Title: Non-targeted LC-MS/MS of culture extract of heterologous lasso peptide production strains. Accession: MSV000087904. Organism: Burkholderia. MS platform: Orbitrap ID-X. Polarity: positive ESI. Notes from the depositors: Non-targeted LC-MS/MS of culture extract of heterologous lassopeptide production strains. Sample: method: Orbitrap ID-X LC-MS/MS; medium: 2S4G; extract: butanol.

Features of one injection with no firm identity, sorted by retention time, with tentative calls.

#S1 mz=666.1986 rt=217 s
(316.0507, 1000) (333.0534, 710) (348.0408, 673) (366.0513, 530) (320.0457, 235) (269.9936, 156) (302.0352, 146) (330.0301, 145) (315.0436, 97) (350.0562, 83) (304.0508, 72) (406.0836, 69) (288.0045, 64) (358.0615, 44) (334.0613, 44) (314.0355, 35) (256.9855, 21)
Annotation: Formula candidates: C21H42NNaO19P+ (100% of fragment height); C25H36N3O18+ (96% of fragment height).

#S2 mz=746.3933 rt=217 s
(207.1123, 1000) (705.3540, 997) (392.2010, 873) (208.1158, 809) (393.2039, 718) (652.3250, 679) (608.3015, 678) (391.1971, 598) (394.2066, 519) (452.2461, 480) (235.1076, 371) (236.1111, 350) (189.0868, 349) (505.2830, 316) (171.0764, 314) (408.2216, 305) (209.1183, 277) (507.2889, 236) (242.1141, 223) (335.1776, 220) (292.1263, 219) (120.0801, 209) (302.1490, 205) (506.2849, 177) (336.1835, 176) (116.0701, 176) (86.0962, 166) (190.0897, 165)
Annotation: Low-mass fragments fit 171.0764 C7H11N2O3+, 116.0701 C5H10NO2+, 86.0962 C5H12N+. Often a marker: 86.0962 (leucine or isoleucine immonium); isomers are possible.

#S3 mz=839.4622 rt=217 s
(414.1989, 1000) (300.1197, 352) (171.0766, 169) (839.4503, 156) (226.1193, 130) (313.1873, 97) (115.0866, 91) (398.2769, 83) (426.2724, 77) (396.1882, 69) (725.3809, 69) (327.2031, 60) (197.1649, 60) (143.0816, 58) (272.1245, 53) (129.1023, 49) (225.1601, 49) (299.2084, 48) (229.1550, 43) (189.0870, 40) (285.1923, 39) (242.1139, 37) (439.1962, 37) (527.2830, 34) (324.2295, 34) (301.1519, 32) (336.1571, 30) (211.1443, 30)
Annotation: Low-mass fragments fit 171.0766 C7H11N2O3+, 143.0816 C6H11N2O2+, 115.0866 C5H11N2O+.

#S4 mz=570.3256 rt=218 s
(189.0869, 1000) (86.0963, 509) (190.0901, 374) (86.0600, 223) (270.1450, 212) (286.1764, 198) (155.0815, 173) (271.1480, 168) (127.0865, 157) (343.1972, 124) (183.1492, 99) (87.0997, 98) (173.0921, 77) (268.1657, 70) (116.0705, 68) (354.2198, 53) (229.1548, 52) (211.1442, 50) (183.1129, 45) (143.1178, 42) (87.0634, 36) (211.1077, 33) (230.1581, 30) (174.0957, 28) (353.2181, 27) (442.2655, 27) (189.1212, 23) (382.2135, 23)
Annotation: C25H44N7O8+; most likely C25H43N7O8 as [M+H]+. No structure assigned. This scan alone may not settle the call.
Peak formulas, by exact mass: 86.0600 C4H8NO+ | 86.0963 C5H12N+ | 116.0705 C5H10NO2+ | 127.0865 C6H11N2O+ | 143.1178 C7H15N2O+ | 155.0815 C7H11N2O2+ | 173.0921 C7H13N2O3+ | 183.1129 C9H15N2O2+ | 183.1492 C10H19N2O+ | 189.0869 C7H13N2O4+ | 211.1442 C11H19N2O2+ | 229.1548 C11H21N2O3+ | 268.1657 C13H22N3O3+ | 270.1450 C12H20N3O4+ | 286.1764 C13H24N3O4+ | 343.1972 C15H27N4O5+

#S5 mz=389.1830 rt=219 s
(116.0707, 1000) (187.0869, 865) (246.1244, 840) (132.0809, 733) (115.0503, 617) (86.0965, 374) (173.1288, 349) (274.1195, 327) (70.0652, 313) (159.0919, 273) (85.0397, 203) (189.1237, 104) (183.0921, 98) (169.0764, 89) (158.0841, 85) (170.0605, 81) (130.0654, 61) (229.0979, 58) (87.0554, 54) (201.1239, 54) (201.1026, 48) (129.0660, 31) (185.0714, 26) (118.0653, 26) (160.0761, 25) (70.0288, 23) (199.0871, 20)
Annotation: [M+H]+ of C19H24N4O5; probably NC(CO)C(=O)NC(Cc1c[nH]c2ccccc12)C(=O)N1CCCC1C(=O)O or a near isomer. Class: Carboxylic acids and derivatives.
Chance of each structure for C19H24N4O5 [M+H]+: NC(CO)C(=O)NC(Cc1c[nH]c2ccccc12)C(=O)N1CCCC1C(=O)O: 0.75 | other: 0.25
Peak formulas, by exact mass: 70.0652 C4H8N+ | 85.0397 C3H5N2O+ | 86.0965 C5H12N+ | 87.0554 C3H7N2O+ | 115.0503 C4H7N2O2+ | 116.0707 C5H10NO2+ | 130.0654 C9H8N+ | 132.0809 C9H10N+ | 159.0919 C10H11N2+ | 169.0764 C11H9N2+ | 170.0605 C11H8NO+ | 173.1288 C8H17N2O2+ | 183.0921 C12H11N2+ | 187.0869 C11H11N2O+ | 189.1237 C8H17N2O3+ | 201.1026 C12H13N2O+ | 201.1239 C9H17N2O3+ | 229.0979 C13H13N2O2+ | 246.1244 C13H16N3O2+ | 274.1195 C14H16N3O3+

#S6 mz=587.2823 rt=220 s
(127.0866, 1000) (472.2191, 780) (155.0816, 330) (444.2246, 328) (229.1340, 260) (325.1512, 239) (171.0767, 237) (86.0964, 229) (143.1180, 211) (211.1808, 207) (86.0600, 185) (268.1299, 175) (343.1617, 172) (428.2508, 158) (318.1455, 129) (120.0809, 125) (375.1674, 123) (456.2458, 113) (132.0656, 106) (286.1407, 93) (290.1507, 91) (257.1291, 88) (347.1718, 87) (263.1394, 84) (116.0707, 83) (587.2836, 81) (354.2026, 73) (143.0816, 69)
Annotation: Formula candidates: C27H43N2O12+ (100% of fragment height). Low-mass fragments fit 171.0767 C7H11N2O3+, 155.0816 C7H11N2O2+, 143.1180 C7H15N2O+, 143.0816 C6H11N2O2+, 132.0656 C5H10NO3+, 127.0866 C6H11N2O+, 120.0809 C8H10N+, 116.0707 C5H10NO2+, 86.0964 C5H12N+, 86.0600 C4H8NO+. Often a marker: 86.0964 (leucine or isoleucine immonium); isomers are possible.

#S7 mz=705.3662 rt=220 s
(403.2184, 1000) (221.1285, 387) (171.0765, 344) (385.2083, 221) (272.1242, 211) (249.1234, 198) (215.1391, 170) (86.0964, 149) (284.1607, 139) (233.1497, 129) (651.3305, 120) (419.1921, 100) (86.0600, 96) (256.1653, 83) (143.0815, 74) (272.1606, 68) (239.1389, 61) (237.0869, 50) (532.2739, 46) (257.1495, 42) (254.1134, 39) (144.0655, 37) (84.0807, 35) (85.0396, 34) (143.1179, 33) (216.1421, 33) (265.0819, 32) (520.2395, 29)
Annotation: Low-mass fragments fit 171.0765 C7H11N2O3+, 143.0815 C6H11N2O2+, 86.0964 C5H12N+, 86.0600 C4H8NO+.

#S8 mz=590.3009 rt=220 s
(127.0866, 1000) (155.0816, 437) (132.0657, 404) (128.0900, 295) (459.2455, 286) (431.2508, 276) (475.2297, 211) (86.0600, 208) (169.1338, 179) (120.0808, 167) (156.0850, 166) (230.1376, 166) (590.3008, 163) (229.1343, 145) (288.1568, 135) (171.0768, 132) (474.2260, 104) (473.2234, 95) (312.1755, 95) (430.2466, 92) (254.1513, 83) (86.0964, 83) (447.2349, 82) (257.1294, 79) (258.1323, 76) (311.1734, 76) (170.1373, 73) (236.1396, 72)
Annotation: Low-mass fragments fit 171.0768 C7H11N2O3+, 169.1338 C9H17N2O+, 155.0816 C7H11N2O2+, 132.0657 C5H10NO3+, 127.0866 C6H11N2O+, 120.0808 C8H10N+, 86.0964 C5H12N+, 86.0600 C4H8NO+. Often a marker: 120.0808 (phenylalanine immonium); isomers are possible.

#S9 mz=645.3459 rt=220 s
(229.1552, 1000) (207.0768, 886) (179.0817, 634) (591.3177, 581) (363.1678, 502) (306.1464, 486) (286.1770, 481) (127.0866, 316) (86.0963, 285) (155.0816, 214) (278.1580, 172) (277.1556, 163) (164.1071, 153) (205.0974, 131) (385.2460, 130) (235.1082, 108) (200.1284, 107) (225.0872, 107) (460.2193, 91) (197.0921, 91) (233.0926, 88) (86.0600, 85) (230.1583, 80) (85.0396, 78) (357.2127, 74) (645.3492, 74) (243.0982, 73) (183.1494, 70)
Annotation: Low-mass fragments fit 164.1071 C10H14NO+, 155.0816 C7H11N2O2+, 127.0866 C6H11N2O+, 86.0963 C5H12N+, 86.0600 C4H8NO+, 85.0396 C3H5N2O+. Often a marker: 86.0963 (leucine or isoleucine immonium); isomers are possible.

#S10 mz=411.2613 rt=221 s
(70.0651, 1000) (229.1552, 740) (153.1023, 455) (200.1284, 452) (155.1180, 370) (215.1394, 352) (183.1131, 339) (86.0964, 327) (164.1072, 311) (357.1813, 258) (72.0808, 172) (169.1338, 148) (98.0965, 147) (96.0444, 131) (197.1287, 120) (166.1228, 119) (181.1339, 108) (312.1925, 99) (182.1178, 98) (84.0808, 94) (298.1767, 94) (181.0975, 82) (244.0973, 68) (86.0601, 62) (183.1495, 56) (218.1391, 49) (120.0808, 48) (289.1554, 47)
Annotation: C20H35N4O5+; most likely C20H34N4O5 as [M+H]+. No structure assigned. This scan alone may not settle the call.
Peak formulas, by exact mass: 70.0651 C4H8N+ | 72.0808 C4H10N+ | 84.0808 C5H10N+ | 86.0601 C4H8NO+ | 86.0964 C5H12N+ | 96.0444 C5H6NO+ | 98.0965 C6H12N+ | 120.0808 C8H10N+ | 153.1023 C8H13N2O+ | 155.1180 C8H15N2O+ | 164.1072 C10H14NO+ | 166.1228 C10H16NO+ | 169.1338 C9H17N2O+ | 181.0975 C9H13N2O2+ | 181.1339 C10H17N2O+ | 182.1178 C10H16NO2+ | 183.1131 C9H15N2O2+ | 183.1495 C10H19N2O+ | 197.1287 C10H17N2O2+ | 200.1284 C10H18NO3+ | 215.1394 C10H19N2O3+ | 218.1391 C10H20NO4+ | 229.1552 C11H21N2O3+ | 298.1767 C14H24N3O4+ | 312.1925 C15H26N3O4+

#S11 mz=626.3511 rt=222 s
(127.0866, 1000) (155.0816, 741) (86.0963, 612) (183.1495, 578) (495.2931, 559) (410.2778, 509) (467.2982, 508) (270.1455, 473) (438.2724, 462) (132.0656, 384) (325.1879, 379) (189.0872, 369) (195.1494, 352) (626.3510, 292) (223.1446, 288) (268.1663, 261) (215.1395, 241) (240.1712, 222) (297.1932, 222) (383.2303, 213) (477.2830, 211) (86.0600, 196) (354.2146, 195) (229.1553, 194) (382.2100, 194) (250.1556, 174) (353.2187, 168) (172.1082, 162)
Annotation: C28H48N7O9+; most likely C28H47N7O9 as [M+H]+. No structure assigned. Class: Polypeptides.
Peak formulas, by exact mass: 86.0600 C4H8NO+ | 86.0963 C5H12N+ | 127.0866 C6H11N2O+ | 132.0656 C5H10NO3+ | 155.0816 C7H11N2O2+ | 172.1082 C7H14N3O2+ | 183.1495 C10H19N2O+ | 189.0872 C7H13N2O4+ | 195.1494 C11H19N2O+ | 215.1395 C10H19N2O3+ | 223.1446 C12H19N2O2+ | 229.1553 C11H21N2O3+ | 240.1712 C12H22N3O2+ | 250.1556 C13H20N3O2+ | 268.1663 C13H22N3O3+ | 297.1932 C14H25N4O3+ | 325.1879 C15H25N4O4+ | 353.2187 C17H29N4O4+ | 354.2146 C16H28N5O4+ | 438.2724 C21H36N5O5+ | 477.2830 C23H37N6O5+ | 495.2931 C23H39N6O6+ | 626.3510 C28H48N7O9+ precursor

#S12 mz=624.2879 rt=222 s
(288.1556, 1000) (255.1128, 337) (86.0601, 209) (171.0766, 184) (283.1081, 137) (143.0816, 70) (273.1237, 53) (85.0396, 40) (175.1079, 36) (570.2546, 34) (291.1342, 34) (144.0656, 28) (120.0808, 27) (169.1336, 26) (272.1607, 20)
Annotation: Formula candidates: C28H42N5O11+ (100% of fragment height). Low-mass fragments fit 171.0766 C7H11N2O3+, 143.0816 C6H11N2O2+, 86.0601 C4H8NO+.

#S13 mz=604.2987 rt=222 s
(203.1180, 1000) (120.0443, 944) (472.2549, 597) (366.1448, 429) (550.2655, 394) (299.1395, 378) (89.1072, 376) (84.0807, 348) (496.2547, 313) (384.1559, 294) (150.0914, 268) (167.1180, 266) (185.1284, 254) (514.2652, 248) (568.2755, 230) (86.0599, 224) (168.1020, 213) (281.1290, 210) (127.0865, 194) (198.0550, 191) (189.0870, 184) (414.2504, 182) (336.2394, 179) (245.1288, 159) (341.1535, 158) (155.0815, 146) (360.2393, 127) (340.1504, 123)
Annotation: Formula candidates: C29H42N5O9+ (100% of fragment height). Precursor loses 3 H2O to 550.2655, C5H8O4 to 472.2549. Low-mass fragments fit 167.1180 C9H15N2O+, 155.0815 C7H11N2O2+, 150.0914 C9H12NO+, 127.0865 C6H11N2O+, 89.1072 C4H13N2+, 86.0599 C4H8NO+, 84.0807 C5H10N+. Often a marker: 84.0807 (lysine or pipecolate immonium); isomers are possible.

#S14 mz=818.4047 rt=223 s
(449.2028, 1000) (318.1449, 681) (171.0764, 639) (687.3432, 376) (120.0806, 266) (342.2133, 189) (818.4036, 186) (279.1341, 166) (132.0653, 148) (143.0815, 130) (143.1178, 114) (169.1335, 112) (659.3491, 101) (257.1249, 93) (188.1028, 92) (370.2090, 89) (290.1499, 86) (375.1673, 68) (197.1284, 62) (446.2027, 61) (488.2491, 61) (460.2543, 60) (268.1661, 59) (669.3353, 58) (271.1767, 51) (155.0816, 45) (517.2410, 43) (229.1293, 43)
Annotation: Low-mass fragments fit 171.0764 C7H11N2O3+, 169.1335 C9H17N2O+, 143.1178 C7H15N2O+, 143.0815 C6H11N2O2+, 132.0653 C5H10NO3+, 120.0806 C8H10N+. Often a marker: 120.0806 (phenylalanine immonium); isomers are possible.

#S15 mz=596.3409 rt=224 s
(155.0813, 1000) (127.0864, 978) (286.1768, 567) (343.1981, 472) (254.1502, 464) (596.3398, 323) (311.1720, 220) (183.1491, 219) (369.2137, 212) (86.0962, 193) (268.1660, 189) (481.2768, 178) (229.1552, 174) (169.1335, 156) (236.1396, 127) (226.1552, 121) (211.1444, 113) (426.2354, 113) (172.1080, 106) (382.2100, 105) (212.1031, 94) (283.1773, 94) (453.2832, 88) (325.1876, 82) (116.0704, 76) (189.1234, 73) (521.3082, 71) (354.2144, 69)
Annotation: C27H46N7O8+; most likely C27H45N7O8 as [M+H]+. No structure assigned. Class: Polypeptides.
Peak formulas, by exact mass: 86.0962 C5H12N+ | 116.0704 C5H10NO2+ | 127.0864 C6H11N2O+ | 155.0813 C7H11N2O2+ | 169.1335 C9H17N2O+ | 172.1080 C7H14N3O2+ | 183.1491 C10H19N2O+ | 189.1234 C8H17N2O3+ | 211.1444 C11H19N2O2+ | 212.1031 C9H14N3O3+ | 226.1552 C11H20N3O2+ | 229.1552 C11H21N2O3+ | 236.1396 C12H18N3O2+ | 254.1502 C12H20N3O3+ | 268.1660 C13H22N3O3+ | 283.1773 C13H23N4O3+ | 311.1720 C14H23N4O4+ | 325.1876 C15H25N4O4+ | 343.1981 C15H27N4O5+ | 354.2144 C16H28N5O4+ | 369.2137 C17H29N4O5+ | 426.2354 C19H32N5O6+ | 453.2832 C21H37N6O5+ | 481.2768 C22H37N6O6+ | 521.3082 C25H41N6O6+ | 596.3398 C27H46N7O8+ precursor

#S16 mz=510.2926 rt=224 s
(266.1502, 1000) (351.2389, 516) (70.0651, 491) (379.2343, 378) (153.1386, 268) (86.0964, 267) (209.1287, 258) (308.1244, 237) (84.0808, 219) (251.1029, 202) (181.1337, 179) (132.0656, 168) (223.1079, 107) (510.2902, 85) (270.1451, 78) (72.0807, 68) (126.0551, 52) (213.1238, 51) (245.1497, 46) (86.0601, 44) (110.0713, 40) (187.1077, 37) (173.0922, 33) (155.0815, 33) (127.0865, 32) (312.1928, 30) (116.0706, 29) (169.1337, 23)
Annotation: Best ion formula, uncertain: C24H40N5O7+.
Peak formulas, by exact mass: 70.0651 C4H8N+ | 72.0807 C4H10N+ | 84.0808 C5H10N+ | 86.0601 C4H8NO+ | 86.0964 C5H12N+ | 110.0713 C5H8N3+ | 126.0551 C6H8NO2+ | 132.0656 C5H10NO3+ | 153.1386 C9H17N2+ | 181.1337 C10H17N2O+ | 209.1287 C11H17N2O2+ | 213.1238 C10H17N2O3+ | 223.1079 C11H15N2O3+ | 245.1497 C11H21N2O4+ | 251.1029 C12H15N2O4+ | 266.1502 C13H20N3O3+ | 270.1451 C12H20N3O4+ | 308.1244 C14H18N3O5+ | 379.2343 C19H31N4O4+ | 510.2902 C24H40N5O7+ precursor

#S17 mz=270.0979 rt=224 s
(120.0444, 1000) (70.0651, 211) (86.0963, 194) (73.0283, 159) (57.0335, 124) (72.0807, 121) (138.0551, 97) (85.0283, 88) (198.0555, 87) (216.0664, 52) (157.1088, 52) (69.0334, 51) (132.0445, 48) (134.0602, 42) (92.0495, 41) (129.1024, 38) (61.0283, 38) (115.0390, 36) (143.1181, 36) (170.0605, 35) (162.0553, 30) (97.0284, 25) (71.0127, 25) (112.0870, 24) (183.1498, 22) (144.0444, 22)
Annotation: C12H16NO6+; most likely C12H15NO6 as [M+H]+. No structure assigned.
Chance of each structure for C12H15NO6 [M+H]+: Benaxibine, O=C(O)c1ccc(NC2OCC(O)C(O)C2O)cc1: 0.43 | Nc1ccccc1C(=O)OC1OC(CO)C(O)C1O: 0.08 | O=C(O)c1cccc(NC2OCC(O)C(O)C2O)c1: 0.05 | 2-[(3,4,5-trihydroxyoxan-2-yl)amino]benzoic acid, O=C(O)c1ccccc1NC1OCC(O)C(O)C1O: 0.05 | other: 0.39
Peak formulas, by exact mass: 57.0335 C3H5O+ | 69.0334 C4H5O+ | 70.0651 C4H8N+ | 72.0807 C4H10N+ | 73.0283 C3H5O2+ | 85.0283 C4H5O2+ | 86.0963 C5H12N+ | 92.0495 C6H6N+ | 120.0444 C7H6NO+ | 132.0445 C8H6NO+ | 134.0602 C8H8NO+ | 138.0551 C7H8NO2+ | 198.0555 C12H8NO2+ | 216.0664 C12H10NO3+

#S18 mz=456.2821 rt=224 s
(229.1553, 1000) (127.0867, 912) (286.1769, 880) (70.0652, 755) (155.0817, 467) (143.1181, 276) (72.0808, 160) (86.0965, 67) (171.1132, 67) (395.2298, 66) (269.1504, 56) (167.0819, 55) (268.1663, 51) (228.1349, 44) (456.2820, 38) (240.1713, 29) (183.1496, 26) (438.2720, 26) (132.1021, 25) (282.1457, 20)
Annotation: Tentatively CCC(C)C(NC(=O)CNC(=O)C(CC(C)C)NC(=O)C1CCCN1C(=O)CN)C(=O)O or a related isomer (C21H37N5O6, [M+H]+). Class: Polypeptides.
Peak formulas, by exact mass: 70.0652 C4H8N+ | 72.0808 C4H10N+ | 86.0965 C5H12N+ | 127.0867 C6H11N2O+ | 143.1181 C7H15N2O+ | 155.0817 C7H11N2O2+ | 167.0819 C8H11N2O2+ | 171.1132 C8H15N2O2+ | 228.1349 C10H18N3O3+ | 229.1553 C11H21N2O3+ | 268.1663 C13H22N3O3+ | 269.1504 C13H21N2O4+ | 286.1769 C13H24N3O4+ | 395.2298 C19H31N4O5+ | 456.2820 C21H38N5O6+ precursor

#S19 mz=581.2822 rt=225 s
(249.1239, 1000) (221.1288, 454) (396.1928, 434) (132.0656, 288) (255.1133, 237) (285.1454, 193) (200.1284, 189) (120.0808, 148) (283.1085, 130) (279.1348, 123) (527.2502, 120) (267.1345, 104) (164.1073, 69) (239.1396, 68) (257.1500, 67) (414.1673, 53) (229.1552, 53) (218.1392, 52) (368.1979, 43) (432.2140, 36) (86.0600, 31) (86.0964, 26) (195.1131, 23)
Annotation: Formula candidates: C27H41N4O10+ (100% of fragment height). Precursor loses 3 H2O to 527.2502. Low-mass fragments fit 164.1073 C10H14NO+, 132.0656 C5H10NO3+, 120.0808 C8H10N+.
